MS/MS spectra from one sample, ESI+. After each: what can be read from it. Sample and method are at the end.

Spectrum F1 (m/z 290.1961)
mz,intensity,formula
290.196,100,precursor
272.186,24,C14H26NO4+ loss of H2O
72.082,14,C4H10N+
184.169,11,C11H22NO+ loss of C3H6O4
95.086,9,C7H11+ loss of C7H17NO5
86.097,8,C5H12N+
81.071,7,C6H9+
70.066,7,C4H8N+
120.081,6,C8H10N+ loss of C6H18O5
56.966,4,
98.976,4,
254.176,4,C14H24NO3+ loss of 2 H2O
79.055,3,C6H7+
116.986,3,
93.070,3,C7H9+ loss of C7H19NO5
143.118,3,
98.097,3,C6H12N+ loss of C8H16O5
187.144,3,
69.071,3,C5H9+
57.034,3,C3H5O+
156.139,3,C9H18NO+ loss of C5H10O4
58.066,3,C3H8N+
Interpretation: Ion formula probably C14H28NO5+. Energy setting: 27.5.

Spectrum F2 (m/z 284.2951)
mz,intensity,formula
284.295,100,precursor
266.284,62,C18H36N+ loss of H2O
70.066,16,C4H8N+
55.055,7,C4H7+
69.071,6,C5H9+
67.055,5,C5H7+
95.086,5,C7H11+ loss of C11H27NO
81.071,5,C6H9+
83.086,4,C6H11+
58.066,3,C3H8N+
267.287,3,
57.071,3,C4H9+
109.102,2,C8H13+ loss of C10H25NO
97.102,2,
98.097,1,
Interpretation: A weak lead: SPB 18:1;O, C18H37NO, [M+H]+. Energy setting: 27.5.

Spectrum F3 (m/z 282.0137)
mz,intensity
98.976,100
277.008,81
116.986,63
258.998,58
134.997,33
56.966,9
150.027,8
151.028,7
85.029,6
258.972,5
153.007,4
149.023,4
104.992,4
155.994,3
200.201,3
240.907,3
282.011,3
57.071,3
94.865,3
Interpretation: Likely calcium adduct ion: CaC6H12NO9+. Energy setting: 27.5.

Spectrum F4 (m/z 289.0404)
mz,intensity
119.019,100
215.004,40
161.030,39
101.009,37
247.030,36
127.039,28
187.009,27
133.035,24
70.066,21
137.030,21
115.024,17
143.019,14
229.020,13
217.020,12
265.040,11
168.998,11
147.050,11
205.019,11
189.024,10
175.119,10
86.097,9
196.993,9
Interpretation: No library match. No formula scored well. Losses from the precursor: C2H2O to 247.030, C2H4O2 to 229.020. Small ions: 86.097 C5H12N+. Energy setting: 27.5.

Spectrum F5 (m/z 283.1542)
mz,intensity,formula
227.128,100,C12H19O4+ loss of C3H4O
163.112,59,C11H15O+ loss of C4H8O4
135.117,43,C10H15+ loss of C5H8O5
283.154,39,precursor
95.086,36,C7H11+ loss of C8H12O5
93.070,34,C7H9+ loss of C8H14O5
145.101,28,C11H13+ loss of C4H10O5
107.086,26,C8H11+ loss of C7H12O5
79.055,22,C6H7+
81.071,20,C6H9+
67.055,17,C5H7+
181.123,14,C11H17O2+ loss of C4H6O3
107.050,11,C7H7O+ loss of C8H16O4
121.101,11,C9H13+ loss of C6H10O5
57.034,10,C3H5O+
55.055,10,C4H7+
119.086,10,C9H11+ loss of C6H12O5
91.055,9,C7H7+ loss of C8H16O5
117.070,8,C9H9+ loss of C6H14O5
105.070,8,C8H9+ loss of C7H14O5
83.086,7,C6H11+
121.065,6,C8H9O+ loss of C7H14O4
Interpretation: Likely formula C15H22O5 ([M+H]+, ion C15H23O5+). Energy setting: 27.5.

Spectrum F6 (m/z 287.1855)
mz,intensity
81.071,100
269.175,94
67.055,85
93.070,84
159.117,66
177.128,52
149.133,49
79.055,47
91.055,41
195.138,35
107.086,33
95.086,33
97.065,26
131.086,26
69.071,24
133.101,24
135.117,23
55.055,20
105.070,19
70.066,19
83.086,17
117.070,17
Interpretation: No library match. No formula scored well. Losses from the precursor: H2O to 269.175. Small ions: 149.133 C11H17+, 135.117 C10H15+, 107.086 C8H11+, 97.065 C6H9O+, 95.086 C7H11+, 93.070 C7H9+. Energy setting: 27.5.

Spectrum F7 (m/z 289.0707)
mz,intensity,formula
243.065,100,C14H11O4+ loss of CH2O2
215.070,66,C13H11O3+ loss of C2H2O3
149.023,58,C8H5O3+ loss of C7H8O3
271.060,37,C15H11O5+ loss of H2O
121.029,30,C7H5O2+ loss of C8H8O4
107.049,17,C7H7O+ loss of C8H6O5
153.018,11,C7H5O4+ loss of C8H8O2
58.066,9,
123.044,7,C7H7O2+ loss of C8H6O4
169.065,6,C12H9O+ loss of C3H4O5
197.059,6,C13H9O2+ loss of C2H4O4
91.055,5,C7H7+ benzyl/tropylium
270.206,5,
271.209,4,
244.068,3,
141.070,3,
72.081,3,
68.998,2,
81.070,2,
252.195,2,
119.049,2,
289.069,2,precursor
Interpretation: [M+H]+ of C15H12O6, probably Dihydrokaempferol, O=C1c2c(O)cc(O)cc2OC(c2ccc(O)cc2)C1O. Likely class: Flavonoids. Energy setting: 27.5.
Candidates for C15H12O6 [M+H]+, with the chance of each: 72% Dihydrokaempferol, O=C1c2c(O)cc(O)cc2OC(c2ccc(O)cc2)C1O; 28% something else

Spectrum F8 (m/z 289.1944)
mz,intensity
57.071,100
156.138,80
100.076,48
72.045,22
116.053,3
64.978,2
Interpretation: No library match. No formula scored well. Small ions: 156.138 C9H18NO+, 100.076 C5H10NO+. Energy setting: 27.5.

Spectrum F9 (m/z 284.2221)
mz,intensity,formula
284.222,100,precursor
266.211,46,C16H28NO2+ loss of H2O
70.066,15,C4H8N+
81.071,9,C6H9+
248.201,8,C16H26NO+ loss of 2 H2O
67.055,6,C5H7+
93.071,5,C7H9+ loss of C9H21NO3
79.055,4,C6H7+
95.086,4,C7H11+ loss of C9H19NO3
107.086,4,C8H11+ loss of C8H19NO3
91.055,2,C7H7+ loss of C9H23NO3
58.066,2,C3H8N+
96.081,2,C6H10N+ loss of C10H20O3
82.066,2,
105.070,2,
267.214,2,
55.055,1,
98.097,1,
119.086,1,
131.086,1,
121.101,1,
69.071,1,
Interpretation: Likely formula C16H29NO3 ([M+H]+, ion C16H30NO3+). Energy setting: 27.5.

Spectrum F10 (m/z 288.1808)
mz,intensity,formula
288.180,100,precursor
70.066,46,C4H8N+
86.097,37,C5H12N+
142.123,23,C8H16NO+ loss of C6H10O4
113.024,22,C5H5O3+ loss of C9H21NO2
72.082,20,C4H10N+
85.029,15,C4H5O2+
175.120,15,
98.097,13,C6H12N+ loss of C8H14O5
200.165,12,C11H22NO2+ loss of C3H4O3
185.165,11,
60.057,9,
57.034,9,C3H5O+
97.065,9,C6H9O+ loss of C8H17NO4
270.170,8,C14H24NO4+ loss of H2O
71.014,7,C3H3O2+
112.087,7,
271.176,5,
93.071,4,C7H9+ loss of C7H17NO5
213.160,4,
69.071,4,C5H9+
89.024,4,C3H5O3+ loss of C11H21NO2
Interpretation: Ion formula probably C14H26NO5+. Likely class: Carboxylic acids and derivatives. Energy setting: 27.5.

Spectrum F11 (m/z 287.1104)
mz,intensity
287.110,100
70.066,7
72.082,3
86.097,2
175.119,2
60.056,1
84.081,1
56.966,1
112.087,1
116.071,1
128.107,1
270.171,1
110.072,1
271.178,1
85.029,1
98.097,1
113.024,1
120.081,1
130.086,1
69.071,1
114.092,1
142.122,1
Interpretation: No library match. No formula scored well. Small ions: 130.086 C6H12NO2+, 128.107 C7H14NO+, 120.081 C8H10N+, 116.071 C5H10NO2+, 114.092 C6H12NO+, 112.087 C5H10N3+, 110.072 C5H8N3+, 98.097 C6H12N+, 86.097 C5H12N+, 85.029 C4H5O2+, 84.081 C5H10N+. Possible markers: 86.097 (leucine or isoleucine immonium), 84.081 (lysine or pipecolate immonium). Energy setting: 27.5.

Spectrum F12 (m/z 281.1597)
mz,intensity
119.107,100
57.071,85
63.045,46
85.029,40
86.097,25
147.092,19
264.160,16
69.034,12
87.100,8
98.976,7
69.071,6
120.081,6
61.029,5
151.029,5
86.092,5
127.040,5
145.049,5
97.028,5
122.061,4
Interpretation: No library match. No formula scored well. Losses from the precursor: C6H10O5 to 119.107. Small ions: 147.092 C9H11N2+, 120.081 C8H10N+, 119.107 C6H15O2+, 86.097 C5H12N+. Possible markers: 86.097 (leucine or isoleucine immonium). Energy setting: 27.5.

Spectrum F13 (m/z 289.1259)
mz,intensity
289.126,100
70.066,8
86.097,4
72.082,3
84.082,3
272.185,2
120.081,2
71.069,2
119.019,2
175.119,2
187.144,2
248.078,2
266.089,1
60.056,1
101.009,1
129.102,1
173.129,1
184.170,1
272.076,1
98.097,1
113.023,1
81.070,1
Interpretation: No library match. No formula scored well. Small ions: 173.129 C8H17N2O2+, 129.102 C6H13N2O+, 120.081 C8H10N+, 98.097 C6H12N+, 81.070 C6H9+. Possible markers: 120.081 (phenylalanine immonium). Energy setting: 27.5.

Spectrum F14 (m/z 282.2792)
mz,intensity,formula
282.279,100,precursor
264.269,25,C18H34N+ loss of H2O
81.071,10,C6H9+
98.976,10,
67.055,10,C5H7+
95.086,9,C7H11+ loss of C11H25NO
70.066,9,C4H8N+
55.055,8,C4H7+
277.008,8,
69.071,7,C5H9+
116.986,7,
258.997,6,
109.101,5,C8H13+ loss of C10H23NO
83.086,5,C6H11+ loss of C12H25NO
98.097,3,C6H12N+ loss of C12H24O
134.997,3,
57.034,2,C3H5O+
58.066,2,C3H8N+
97.101,2,C7H13+ loss of C11H23NO
258.919,2,
79.055,1,C6H7+
56.050,1,C3H6N+
Interpretation: Likely formula C18H35NO ([M+H]+, ion C18H36NO+). Energy setting: 27.5.

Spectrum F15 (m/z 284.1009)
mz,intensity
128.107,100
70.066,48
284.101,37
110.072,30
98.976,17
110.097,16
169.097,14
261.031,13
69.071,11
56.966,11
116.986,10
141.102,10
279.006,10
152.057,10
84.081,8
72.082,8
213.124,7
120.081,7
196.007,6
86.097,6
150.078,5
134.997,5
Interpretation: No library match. No formula scored well. Small ions: 169.097 C8H13N2O2+, 150.078 C6H8N5+, 141.102 C7H13N2O+, 128.107 C7H14NO+, 120.081 C8H10N+, 110.097 C7H12N+, 110.072 C5H8N3+, 86.097 C5H12N+, 84.081 C5H10N+. Possible markers: 110.072 (histidine immonium). Energy setting: 27.5.

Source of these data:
Organism listed for the study: Pinellia ternata
Instrument: Q Exactive
Study: Reference metabolome of Pinellia ternata, several tissues, redundant spectra removed
